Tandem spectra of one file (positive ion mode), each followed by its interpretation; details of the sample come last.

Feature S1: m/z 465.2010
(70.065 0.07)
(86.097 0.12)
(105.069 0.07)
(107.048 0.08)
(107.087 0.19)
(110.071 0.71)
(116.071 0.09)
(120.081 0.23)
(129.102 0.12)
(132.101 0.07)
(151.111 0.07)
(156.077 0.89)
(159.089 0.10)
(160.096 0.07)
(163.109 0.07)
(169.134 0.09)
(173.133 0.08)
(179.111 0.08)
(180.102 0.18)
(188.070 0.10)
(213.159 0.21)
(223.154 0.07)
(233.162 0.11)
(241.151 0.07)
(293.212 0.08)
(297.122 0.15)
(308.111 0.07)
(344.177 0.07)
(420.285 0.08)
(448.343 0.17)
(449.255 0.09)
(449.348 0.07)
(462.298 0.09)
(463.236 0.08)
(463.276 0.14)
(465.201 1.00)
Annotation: Tentative composition C24H30N2NaO6+. This ion alone may not settle the call. (p = 0.70). Elutes at 246 s.
Fragment ions: m/z 70.065 C4H8N+; m/z 86.097 C5H12N+; m/z 107.048 C7H7O+; m/z 116.071 C5H10NO2+; m/z 120.081 C8H10N+; m/z 129.102 C6H13N2O+; m/z 132.101 C6H14NO2+; m/z 151.111 C10H15O+; m/z 159.089 C8H12N2Na+; m/z 163.109 C9H16NaO+; m/z 169.134 C9H17N2O+; m/z 173.133 C13H17+; m/z 180.102 C10H14NO2+; m/z 188.070 C11H10NO2+; m/z 223.154 C10H23O5+; m/z 233.162 C12H22N2NaO+; m/z 241.151 C10H22N2NaO3+; m/z 465.201 precursor

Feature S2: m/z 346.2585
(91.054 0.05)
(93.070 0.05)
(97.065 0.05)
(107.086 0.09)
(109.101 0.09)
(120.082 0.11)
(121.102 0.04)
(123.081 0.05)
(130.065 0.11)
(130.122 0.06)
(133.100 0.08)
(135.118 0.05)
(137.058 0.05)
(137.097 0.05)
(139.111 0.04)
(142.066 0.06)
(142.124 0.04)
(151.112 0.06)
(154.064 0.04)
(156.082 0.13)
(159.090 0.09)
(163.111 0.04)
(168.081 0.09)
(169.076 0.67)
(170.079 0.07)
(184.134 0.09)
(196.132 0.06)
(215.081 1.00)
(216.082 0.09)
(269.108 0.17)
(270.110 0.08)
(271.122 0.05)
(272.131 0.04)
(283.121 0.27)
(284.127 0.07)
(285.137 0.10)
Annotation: Tentative composition C18H36NO5+. A better scan would help confirm this. Some main peaks are unassigned, so the spectrum may be mixed. Elutes at 247 s.

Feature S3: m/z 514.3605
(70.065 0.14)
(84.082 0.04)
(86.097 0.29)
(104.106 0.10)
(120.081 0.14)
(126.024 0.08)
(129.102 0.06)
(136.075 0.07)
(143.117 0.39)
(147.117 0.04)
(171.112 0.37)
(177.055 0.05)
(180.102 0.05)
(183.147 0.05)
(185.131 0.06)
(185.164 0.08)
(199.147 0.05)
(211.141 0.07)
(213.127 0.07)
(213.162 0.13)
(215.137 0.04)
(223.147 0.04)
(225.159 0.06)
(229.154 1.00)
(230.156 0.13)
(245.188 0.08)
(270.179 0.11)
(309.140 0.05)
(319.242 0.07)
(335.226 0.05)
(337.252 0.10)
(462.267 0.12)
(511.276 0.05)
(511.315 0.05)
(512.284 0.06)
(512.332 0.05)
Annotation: Tentative composition C25H48N5O6+. (p = 0.74). Elutes at 248 s.
Fragment ions: m/z 70.065 C4H8N+; m/z 86.097 C5H12N+; m/z 104.106 C5H14NO+; m/z 120.081 C8H10N+; m/z 129.102 C6H13N2O+; m/z 147.117 C11H15+; m/z 171.112 C8H15N2O2+; m/z 177.055 C10H9O3+; m/z 180.102 C10H14NO2+; m/z 185.131 C14H17+; m/z 185.164 C10H21N2O+; m/z 199.147 C15H19+; m/z 211.141 C6H19N4O4+; m/z 213.127 C15H17O+; m/z 223.147 C17H19+; m/z 225.159 C12H21N2O2+; m/z 229.154 C11H21N2O3+; m/z 270.179 C8H24N5O5+

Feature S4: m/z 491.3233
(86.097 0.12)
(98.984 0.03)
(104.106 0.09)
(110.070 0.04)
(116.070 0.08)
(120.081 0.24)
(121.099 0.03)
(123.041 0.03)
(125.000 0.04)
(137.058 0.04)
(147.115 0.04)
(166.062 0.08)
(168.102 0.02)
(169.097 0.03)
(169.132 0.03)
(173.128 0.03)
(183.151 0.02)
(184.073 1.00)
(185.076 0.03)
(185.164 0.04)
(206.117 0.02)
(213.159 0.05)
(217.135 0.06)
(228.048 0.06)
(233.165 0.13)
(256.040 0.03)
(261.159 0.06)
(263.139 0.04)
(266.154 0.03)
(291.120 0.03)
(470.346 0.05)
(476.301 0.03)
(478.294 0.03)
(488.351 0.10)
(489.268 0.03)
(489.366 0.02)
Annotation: A weak lead: SM 19:2;O2, C24H47N2O6P, [M+H]+. (p = 0.58). Elutes at 248 s.
Fragment ions: m/z 86.097 C5H12N+; m/z 104.106 C5H14NO+; m/z 116.070 C5H10NO2+; m/z 120.081 C8H10N+; m/z 125.000 C2H6O4P+; m/z 166.062 C5H13NO3P+; m/z 184.073 C5H15NO4P+; m/z 213.159 C11H21N2O2+; m/z 233.165 C14H21N2O+; m/z 261.159 C15H21N2O2+

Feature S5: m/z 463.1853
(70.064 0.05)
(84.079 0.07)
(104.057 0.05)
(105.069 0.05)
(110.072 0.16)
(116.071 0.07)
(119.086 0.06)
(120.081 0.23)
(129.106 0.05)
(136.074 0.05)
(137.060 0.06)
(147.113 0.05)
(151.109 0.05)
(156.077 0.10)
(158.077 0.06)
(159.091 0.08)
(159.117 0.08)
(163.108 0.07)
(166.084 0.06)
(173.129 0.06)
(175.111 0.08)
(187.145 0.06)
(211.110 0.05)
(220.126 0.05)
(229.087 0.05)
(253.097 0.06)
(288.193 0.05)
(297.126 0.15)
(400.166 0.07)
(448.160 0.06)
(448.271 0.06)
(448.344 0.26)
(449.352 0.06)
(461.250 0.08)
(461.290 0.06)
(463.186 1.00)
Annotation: Tentative composition C24H28N2NaO6+. This ion alone may not settle the call. (p = 0.79). Elutes at 250 s.
Fragment ions: m/z 70.064 C4H8N+; m/z 105.069 C8H9+; m/z 116.071 C5H10NO2+; m/z 119.086 C9H11+; m/z 120.081 C8H10N+; m/z 136.074 C6H11NNaO+; m/z 137.060 C8H9O2+; m/z 151.109 C8H16NaO+; m/z 159.091 C10H11N2+; m/z 159.117 C12H15+; m/z 163.108 C6H15N2O3+; m/z 166.084 C7H13NNaO2+; m/z 175.111 C12H15O+; m/z 211.110 C13H16NaO+; m/z 220.126 C17H16+•; m/z 229.087 C14H13O3+; m/z 448.160 C23H25N2NaO6+•; m/z 463.186 precursor

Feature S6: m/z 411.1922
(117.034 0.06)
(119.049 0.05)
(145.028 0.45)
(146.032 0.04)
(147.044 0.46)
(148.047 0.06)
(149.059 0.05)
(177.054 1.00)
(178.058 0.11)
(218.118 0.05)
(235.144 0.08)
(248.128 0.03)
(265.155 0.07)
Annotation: [M+H]+ of C23H26N2O5, probably COc1cc(C=CC(=O)NCCCCNC(=O)C=Cc2ccc(O)cc2)ccc1O. (p = 0.73). Elutes at 252 s.
Candidates for C23H26N2O5 [M+H]+, with the chance of each: COc1cc(C=CC(=O)NCCCCNC(=O)C=Cc2ccc(O)cc2)ccc1O, p=0.73; Coumaroyl feruloylputrescine, COc1cc(C=CC(=O)N(CCCCN)C(=O)C=Cc2ccc(O)cc2)ccc1O, p=0.04; none of these, p=0.23
Fragment ions: m/z 117.034 C8H5O+; m/z 119.049 C8H7O+ (*C=Cc1ccc(O)cc1); m/z 145.028 C9H5O2+; m/z 147.044 C9H7O2+ coumaroyl acylium; m/z 149.059 C9H9O2+; m/z 177.054 C10H9O3+ feruloyl acylium; m/z 218.118 C13H16NO2+ (*CCCCNC(=O)C=Cc1ccc(O)cc1); m/z 235.144 C13H19N2O2+ (*NCCCCNC(=O)C=Cc1ccc(O)cc1); m/z 265.155 C14H21N2O3+

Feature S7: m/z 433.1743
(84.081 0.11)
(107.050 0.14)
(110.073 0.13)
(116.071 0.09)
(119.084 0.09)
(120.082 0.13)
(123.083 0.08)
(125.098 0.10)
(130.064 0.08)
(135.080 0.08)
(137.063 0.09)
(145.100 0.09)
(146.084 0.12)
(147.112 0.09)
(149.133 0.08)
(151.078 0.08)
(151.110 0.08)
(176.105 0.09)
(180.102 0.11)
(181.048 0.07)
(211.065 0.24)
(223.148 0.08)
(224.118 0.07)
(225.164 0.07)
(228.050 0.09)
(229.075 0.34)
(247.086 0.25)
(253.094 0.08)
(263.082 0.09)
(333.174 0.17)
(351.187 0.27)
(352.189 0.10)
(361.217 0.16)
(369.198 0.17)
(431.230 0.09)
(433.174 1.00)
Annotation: [M+Na]+ of C23H26N2O5; best candidate, uncertain: COc1cc(C=CC(=O)NCCCCNC(=O)C=Cc2ccc(O)cc2)ccc1O. Likely class: Cinnamic acids and derivatives. This ion alone may not settle the call. (p = 0.63). Elutes at 253 s.
Fragment ions: m/z 84.081 C5H10N+; m/z 116.071 C5H10NO2+; m/z 119.084 C9H11+; m/z 120.082 C8H10N+; m/z 130.064 C9H8N+; m/z 135.080 C9H11O+; m/z 146.084 C9H10N2+•; m/z 147.112 C6H15N2O2+; m/z 149.133 C11H17+; m/z 151.110 C8H16NaO+; m/z 176.105 C9H15NNaO+; m/z 180.102 C10H14NO2+; m/z 181.048 C7H10NaO4+; m/z 223.148 C17H19+; m/z 224.118 C14H17NaO+•; m/z 225.164 C17H21+; m/z 228.050 C10H9N2NaO3+•; m/z 253.094 C13H14N2NaO2+; m/z 263.082 C16H11N2O2+; m/z 333.174 C22H23NO2+•; m/z 433.174 precursor

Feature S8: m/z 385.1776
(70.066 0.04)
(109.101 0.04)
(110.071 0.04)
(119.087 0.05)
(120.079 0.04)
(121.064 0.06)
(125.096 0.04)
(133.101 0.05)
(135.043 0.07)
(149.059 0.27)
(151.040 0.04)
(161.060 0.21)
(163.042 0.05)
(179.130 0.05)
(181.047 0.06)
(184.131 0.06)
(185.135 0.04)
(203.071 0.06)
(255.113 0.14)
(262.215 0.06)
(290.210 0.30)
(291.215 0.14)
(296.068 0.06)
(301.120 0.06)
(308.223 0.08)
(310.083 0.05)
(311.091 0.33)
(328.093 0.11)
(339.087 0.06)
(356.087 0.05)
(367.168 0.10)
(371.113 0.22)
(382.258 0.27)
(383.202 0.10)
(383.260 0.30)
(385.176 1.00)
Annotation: Tentative composition C21H25N2O5+. Elutes at 253 s.

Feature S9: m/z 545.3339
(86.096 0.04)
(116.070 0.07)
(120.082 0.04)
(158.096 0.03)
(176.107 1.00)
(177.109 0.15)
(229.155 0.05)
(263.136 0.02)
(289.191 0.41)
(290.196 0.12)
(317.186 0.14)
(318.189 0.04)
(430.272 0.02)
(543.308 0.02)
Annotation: C29H45N4O6+; most likely C29H44N4O6 as [M+H]+. No structure assigned. (p = 0.78). Elutes at 254 s.
Fragment ions: m/z 86.096 C5H12N+; m/z 116.070 C5H10NO2+; m/z 176.107 C11H14NO+; m/z 229.155 C11H21N2O3+; m/z 289.191 C17H25N2O2+; m/z 317.186 C18H25N2O3+

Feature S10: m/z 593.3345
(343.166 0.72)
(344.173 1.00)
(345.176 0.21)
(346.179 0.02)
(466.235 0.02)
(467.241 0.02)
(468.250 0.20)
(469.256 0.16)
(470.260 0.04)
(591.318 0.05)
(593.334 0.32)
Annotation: C33H45N4O6+; most likely C33H44N4O6 as [M+H]+. No structure assigned. (p = 0.88). Elutes at 257 s.
Candidates for C33H44N4O6 [M+H]+, with the chance of each: CCC1=C(C)C(=O)NC1CC1=NC(=Cc2[nH]c(CC3NC(=O)C(CC)C3C)c(C)c2CCC(=O)O)C(CCC(=O)O)=C1C (in silico), p=0.12; CCC=C(C)C(Cc1[nH]c(C=C2N=C(CC3NC(=O)C(C)=C3CC)C(C)=C2CCC(=O)O)c(CCC(=O)O)c1C)NC=O, p=0.04; none of these, p=0.84
Fragment ions: m/z 343.166 C19H23N2O4+; m/z 344.173 C19H24N2O4+•; m/z 468.250 C26H34N3O5+; m/z 469.256 C28H37O6+; m/z 593.334 precursor

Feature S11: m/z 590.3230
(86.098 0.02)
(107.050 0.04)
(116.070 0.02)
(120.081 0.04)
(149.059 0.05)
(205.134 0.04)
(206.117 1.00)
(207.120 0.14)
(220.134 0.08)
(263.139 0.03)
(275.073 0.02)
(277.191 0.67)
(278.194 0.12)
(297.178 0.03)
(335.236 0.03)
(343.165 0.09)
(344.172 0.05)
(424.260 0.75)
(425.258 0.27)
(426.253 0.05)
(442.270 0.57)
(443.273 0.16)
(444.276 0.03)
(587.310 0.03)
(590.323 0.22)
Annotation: C34H44N3O6+; most likely C34H43N3O6 as [M+H]+. No structure assigned. A better scan would help confirm this. (p = 0.84). Elutes at 264 s.
Candidates for C34H43N3O6 [M+H]+, with the chance of each: O=C(CCc1ccc(O)cc1)NCCCCN(CCCNC(=O)CCc1ccc(O)cc1)C(=O)CCc1ccc(O)cc1 (in silico), p=0.16; none of these, p=0.84
Fragment ions: m/z 149.059 C9H9O2+; m/z 205.134 C12H17N2O+; m/z 206.117 C12H16NO2+; m/z 220.134 C13H18NO2+; m/z 277.191 C16H25N2O2+; m/z 343.165 C19H23N2O4+; m/z 424.260 C25H34N3O3+; m/z 425.258 C29H33N2O+; m/z 426.253 C28H32N3O+; m/z 442.270 C25H36N3O4+

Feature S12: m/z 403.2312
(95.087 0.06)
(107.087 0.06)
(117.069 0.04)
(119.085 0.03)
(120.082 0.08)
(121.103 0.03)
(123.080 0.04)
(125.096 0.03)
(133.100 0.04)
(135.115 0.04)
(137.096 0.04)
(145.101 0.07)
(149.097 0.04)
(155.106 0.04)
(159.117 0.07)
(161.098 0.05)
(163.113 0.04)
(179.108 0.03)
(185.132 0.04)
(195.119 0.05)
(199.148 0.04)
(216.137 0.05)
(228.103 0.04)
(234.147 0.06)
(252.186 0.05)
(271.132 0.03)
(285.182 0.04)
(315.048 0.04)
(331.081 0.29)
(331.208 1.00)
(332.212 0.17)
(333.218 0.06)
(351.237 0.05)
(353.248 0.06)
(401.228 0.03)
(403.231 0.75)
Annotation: C18H36NaO8+; most likely C18H36O8 as [M+Na]+. No structure assigned. A better scan would help confirm this. (p = 0.79). Elutes at 264 s.
Candidates for C18H36O8 [M+Na]+, with the chance of each: CC(O)COC(C)COC(C)COC(C)COC(C)COCCC(=O)O, p=0.23; CCC(C)COCCOCCOCCOCCOCCOCCC(=O)O, p=0.09; none of these, p=0.68
Fragment ions: m/z 95.087 C7H11+; m/z 123.080 C8H11O+; m/z 145.101 C11H13+; m/z 159.117 C12H15+; m/z 185.132 C14H17+; m/z 331.208 C15H32NaO6+ (C3H4O2 lost); m/z 351.237 C17H35O7+ (CHNaO lost); m/z 403.231 precursor

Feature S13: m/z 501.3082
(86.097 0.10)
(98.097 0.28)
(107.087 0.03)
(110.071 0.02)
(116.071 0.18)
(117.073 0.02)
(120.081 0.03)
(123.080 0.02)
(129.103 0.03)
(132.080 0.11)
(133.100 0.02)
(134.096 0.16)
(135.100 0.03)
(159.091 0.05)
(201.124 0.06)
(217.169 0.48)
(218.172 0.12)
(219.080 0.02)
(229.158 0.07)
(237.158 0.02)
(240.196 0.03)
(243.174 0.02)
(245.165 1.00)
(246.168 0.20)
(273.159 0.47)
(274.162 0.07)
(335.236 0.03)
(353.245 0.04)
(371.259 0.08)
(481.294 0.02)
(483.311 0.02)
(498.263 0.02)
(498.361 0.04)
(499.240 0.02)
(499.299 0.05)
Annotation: By mass alone: 159.091 C10H11N2+, 134.096 C9H12N+, 132.080 C9H10N+, 116.071 C5H10NO2+, 98.097 C6H12N+, 86.097 C5H12N+. No formula scored well. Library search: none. Elutes at 270 s.

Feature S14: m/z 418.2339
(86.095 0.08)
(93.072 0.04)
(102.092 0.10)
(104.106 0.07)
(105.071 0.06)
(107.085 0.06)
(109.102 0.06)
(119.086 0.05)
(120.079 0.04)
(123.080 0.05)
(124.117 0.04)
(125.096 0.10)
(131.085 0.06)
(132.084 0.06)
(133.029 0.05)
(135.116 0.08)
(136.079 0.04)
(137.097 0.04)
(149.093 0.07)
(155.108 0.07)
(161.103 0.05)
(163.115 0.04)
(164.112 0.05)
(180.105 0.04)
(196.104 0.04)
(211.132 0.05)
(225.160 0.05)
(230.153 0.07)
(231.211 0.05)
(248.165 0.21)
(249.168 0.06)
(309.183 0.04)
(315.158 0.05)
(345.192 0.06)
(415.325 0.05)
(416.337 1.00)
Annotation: By mass alone: 155.108 C9H15O2+, 109.102 C8H13+, 107.085 C8H11+, 105.071 C8H9+, 104.106 C5H14NO+. No formula scored well. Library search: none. Elutes at 270 s.

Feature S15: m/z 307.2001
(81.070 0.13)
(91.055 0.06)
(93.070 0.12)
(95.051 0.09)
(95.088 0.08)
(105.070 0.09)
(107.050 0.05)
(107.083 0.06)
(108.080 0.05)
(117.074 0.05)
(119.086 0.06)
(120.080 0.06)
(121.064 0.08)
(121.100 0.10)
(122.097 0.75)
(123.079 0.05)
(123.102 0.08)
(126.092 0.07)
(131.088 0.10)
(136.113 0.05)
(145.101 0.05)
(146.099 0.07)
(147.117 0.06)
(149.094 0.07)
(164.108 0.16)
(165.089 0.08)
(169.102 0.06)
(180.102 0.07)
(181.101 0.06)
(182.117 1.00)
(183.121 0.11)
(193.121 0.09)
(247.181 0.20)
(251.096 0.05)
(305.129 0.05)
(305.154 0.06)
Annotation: Tentative composition C17H27N2O3+. (p = 0.51). Elutes at 272 s.
Fragment ions: m/z 81.070 C6H9+; m/z 91.055 C7H7+; m/z 93.070 C7H9+; m/z 105.070 C8H9+; m/z 107.050 C7H7O+; m/z 108.080 C7H10N+; m/z 119.086 C9H11+; m/z 120.080 C8H10N+; m/z 122.097 C8H12N+; m/z 126.092 C7H12NO+; m/z 136.113 C9H14N+; m/z 145.101 C11H13+; m/z 147.117 C11H15+; m/z 180.102 C10H14NO2+; m/z 181.101 C14H13+; m/z 182.117 C10H16NO2+; m/z 247.181 C15H23N2O+ (C2H4O2 lost)

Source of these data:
Sample origin: Mus musculus
MS platform: maXis
Preparation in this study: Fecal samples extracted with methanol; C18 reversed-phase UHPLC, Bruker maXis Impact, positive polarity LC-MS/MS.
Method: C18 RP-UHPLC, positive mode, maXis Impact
Material: feces
Extract: methanol
Title: SEED Mouse Fecal
